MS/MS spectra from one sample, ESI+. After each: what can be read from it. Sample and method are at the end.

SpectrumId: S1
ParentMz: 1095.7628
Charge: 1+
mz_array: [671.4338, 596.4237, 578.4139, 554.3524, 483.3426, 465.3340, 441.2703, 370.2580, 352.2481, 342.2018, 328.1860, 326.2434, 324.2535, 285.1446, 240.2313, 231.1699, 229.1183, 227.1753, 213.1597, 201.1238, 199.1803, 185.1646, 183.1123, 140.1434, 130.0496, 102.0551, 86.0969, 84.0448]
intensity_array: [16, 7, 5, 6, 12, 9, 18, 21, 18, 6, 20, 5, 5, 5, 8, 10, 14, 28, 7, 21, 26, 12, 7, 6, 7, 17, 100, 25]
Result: Best ion formula, uncertain: C56H103N8O13+. Retention time: 778 s.

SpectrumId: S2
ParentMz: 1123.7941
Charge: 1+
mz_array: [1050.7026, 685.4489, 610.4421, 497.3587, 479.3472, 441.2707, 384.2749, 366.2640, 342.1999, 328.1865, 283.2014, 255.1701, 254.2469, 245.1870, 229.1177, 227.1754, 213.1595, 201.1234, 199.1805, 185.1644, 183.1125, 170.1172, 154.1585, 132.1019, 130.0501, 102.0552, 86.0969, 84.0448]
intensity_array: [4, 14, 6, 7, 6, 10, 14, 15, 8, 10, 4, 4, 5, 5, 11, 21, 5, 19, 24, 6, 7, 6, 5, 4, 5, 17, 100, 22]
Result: Peaks explained: 199.1805 C11H23N2O+, 86.0969 C5H12N+, 84.0448 C4H6NO+. Ion C58H107N8O13+, likely [M+NH4]+ of C58H103N7O13; structure open. Retention time: 783 s.

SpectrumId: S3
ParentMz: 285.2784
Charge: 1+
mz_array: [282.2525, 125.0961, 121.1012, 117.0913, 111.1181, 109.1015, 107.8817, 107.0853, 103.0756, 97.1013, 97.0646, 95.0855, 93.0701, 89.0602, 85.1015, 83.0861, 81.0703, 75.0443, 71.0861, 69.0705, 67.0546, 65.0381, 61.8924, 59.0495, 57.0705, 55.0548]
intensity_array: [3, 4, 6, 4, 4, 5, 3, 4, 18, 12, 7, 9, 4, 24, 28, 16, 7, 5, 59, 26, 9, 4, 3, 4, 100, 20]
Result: [M+H]+ of C18H36O2; a weak lead is stearic acid, CCCCCCCCCCCCCCCCCC(=O)O or something close to it. Retention time: 789 s.
Possible structures for C18H36O2 [M+H]+ (probability): 0.52 stearic acid, CCCCCCCCCCCCCCCCCC(=O)O; 0.06 ethyl hexadecanoate, CCCCCCCCCCCCCCCC(=O)OCC; 0.42 none of these

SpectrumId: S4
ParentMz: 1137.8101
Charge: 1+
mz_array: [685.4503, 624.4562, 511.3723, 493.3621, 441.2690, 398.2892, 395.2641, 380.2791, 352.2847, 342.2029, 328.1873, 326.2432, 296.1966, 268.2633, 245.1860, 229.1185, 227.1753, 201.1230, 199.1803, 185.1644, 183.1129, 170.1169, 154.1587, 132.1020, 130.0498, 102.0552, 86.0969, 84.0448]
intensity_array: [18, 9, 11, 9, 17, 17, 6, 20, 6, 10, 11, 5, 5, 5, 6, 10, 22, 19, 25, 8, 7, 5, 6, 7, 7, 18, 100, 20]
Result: Fragments: 227.1753 C12H23N2O2+, 201.1230 C9H17N2O3+, 199.1803 C11H23N2O+, 102.0552 C4H8NO2+, 86.0969 C5H12N+, 84.0448 C4H6NO+. Ion C59H109N8O13+, likely [M+NH4]+ of C59H105N7O13; structure open. Retention time: 800 s.

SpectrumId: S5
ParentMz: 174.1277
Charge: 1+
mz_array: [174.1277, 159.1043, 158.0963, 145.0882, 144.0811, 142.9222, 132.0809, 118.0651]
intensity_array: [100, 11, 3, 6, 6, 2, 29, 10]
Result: [M+H]+ of C12H15N; probably 2,2,4-Trimethyl-1,2-dihydroquinoline, CC1=CC(C)(C)Nc2ccccc21 or a near isomer. Likely class: Quinolines and derivatives. Retention time: 811 s.
Possible structures for C12H15N [M+H]+ (probability): 0.43 2,2,4-Trimethyl-1,2-dihydroquinoline, CC1=CC(C)(C)Nc2ccccc21; 0.57 none of these

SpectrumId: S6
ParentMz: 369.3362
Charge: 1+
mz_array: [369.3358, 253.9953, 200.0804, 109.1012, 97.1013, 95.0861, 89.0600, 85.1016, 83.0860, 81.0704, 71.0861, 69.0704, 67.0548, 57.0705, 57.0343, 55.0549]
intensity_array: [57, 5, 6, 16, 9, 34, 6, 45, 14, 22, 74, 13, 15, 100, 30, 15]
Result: Probably MG 20:0, C23H46O4, as [M+H-H2O]+. Retention time: 833 s.

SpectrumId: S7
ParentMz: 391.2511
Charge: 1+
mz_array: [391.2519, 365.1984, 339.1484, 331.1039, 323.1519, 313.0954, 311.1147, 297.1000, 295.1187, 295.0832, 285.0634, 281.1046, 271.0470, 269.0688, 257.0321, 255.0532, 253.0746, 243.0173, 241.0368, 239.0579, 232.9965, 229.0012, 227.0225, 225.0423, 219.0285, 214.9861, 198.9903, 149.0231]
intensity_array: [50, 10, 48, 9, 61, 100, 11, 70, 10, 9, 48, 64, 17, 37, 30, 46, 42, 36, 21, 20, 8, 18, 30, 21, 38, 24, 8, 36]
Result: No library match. Formula: undetermined. Retention time: 834 s.

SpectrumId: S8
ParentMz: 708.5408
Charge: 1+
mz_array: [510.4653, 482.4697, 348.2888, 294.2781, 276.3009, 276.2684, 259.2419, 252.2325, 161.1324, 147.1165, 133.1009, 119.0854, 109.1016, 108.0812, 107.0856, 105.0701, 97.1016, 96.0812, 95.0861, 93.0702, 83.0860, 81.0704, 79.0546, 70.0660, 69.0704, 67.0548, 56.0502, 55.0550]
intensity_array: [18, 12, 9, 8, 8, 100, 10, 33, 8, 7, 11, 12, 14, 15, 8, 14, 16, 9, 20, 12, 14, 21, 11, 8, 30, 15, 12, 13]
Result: Ion C41H74NO8+, likely [M+H]+ of C41H73NO8; structure open. Retention time: 848 s.

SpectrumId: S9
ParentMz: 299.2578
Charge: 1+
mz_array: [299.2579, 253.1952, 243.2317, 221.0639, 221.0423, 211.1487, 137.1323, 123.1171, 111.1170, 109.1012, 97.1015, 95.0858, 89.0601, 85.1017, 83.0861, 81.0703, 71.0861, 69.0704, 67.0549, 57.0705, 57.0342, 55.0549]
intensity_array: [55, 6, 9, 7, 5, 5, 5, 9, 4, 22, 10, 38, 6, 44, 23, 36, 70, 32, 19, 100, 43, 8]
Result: A weak lead: MG 15:0, C18H36O4, [M+H-H2O]+. Retention time: 875 s.

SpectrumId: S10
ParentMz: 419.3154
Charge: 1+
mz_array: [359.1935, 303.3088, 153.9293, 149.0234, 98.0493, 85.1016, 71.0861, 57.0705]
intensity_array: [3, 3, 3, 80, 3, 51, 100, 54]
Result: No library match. Formula: undetermined. By mass alone: 85.1016 C6H13+, 71.0861 C5H11+. Retention time: 879 s.

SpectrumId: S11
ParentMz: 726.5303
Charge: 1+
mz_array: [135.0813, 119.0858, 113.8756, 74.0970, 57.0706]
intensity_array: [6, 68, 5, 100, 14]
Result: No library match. Ranked ion formulas (unconfirmed): C44H72NO7+ (69% of fragment height). If right, neutral C44H71NO7, [M+H]+. By mass alone: 119.0858 C9H11+, 74.0970 C4H12N+. Retention time: 880 s.

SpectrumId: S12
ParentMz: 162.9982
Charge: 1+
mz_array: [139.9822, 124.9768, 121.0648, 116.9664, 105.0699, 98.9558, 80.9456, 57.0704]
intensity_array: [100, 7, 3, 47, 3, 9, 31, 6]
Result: Likely inorganic or metal-containing ion. Retention time: 954 s.

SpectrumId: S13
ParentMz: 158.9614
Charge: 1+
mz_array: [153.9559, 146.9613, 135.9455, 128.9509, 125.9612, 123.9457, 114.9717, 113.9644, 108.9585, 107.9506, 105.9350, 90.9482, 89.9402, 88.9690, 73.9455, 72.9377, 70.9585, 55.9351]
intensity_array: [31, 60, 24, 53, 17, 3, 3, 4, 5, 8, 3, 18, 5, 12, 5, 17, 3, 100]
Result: Likely inorganic or metal-containing ion. Retention time: 956 s.

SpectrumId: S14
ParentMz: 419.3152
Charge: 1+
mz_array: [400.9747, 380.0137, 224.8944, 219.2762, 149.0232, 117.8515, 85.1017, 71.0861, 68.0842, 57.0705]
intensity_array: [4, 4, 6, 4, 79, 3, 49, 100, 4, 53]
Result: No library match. Formula: undetermined. By mass alone: 149.0232 C8H5O3+, 85.1017 C6H13+, 71.0861 C5H11+. Retention time: 979 s.

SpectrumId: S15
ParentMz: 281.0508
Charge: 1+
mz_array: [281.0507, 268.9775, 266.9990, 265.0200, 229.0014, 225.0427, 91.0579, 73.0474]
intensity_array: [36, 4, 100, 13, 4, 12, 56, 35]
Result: Likely siloxane background ion. Retention time: 997 s.

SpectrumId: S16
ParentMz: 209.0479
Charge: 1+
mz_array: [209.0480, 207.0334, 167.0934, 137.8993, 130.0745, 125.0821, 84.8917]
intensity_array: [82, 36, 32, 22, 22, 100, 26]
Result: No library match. Formula: undetermined. Retention time: 1027 s.

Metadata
Source: Bacillus subtilis and Botrytis cinerea
Instrument: Q Exactive HF
Sample metadata: method: native metabolomics, Q Exactive HF; treatment: co-culture
Title: 20220712- Native metabolomics
Tags: Interaction, soil, antagonism
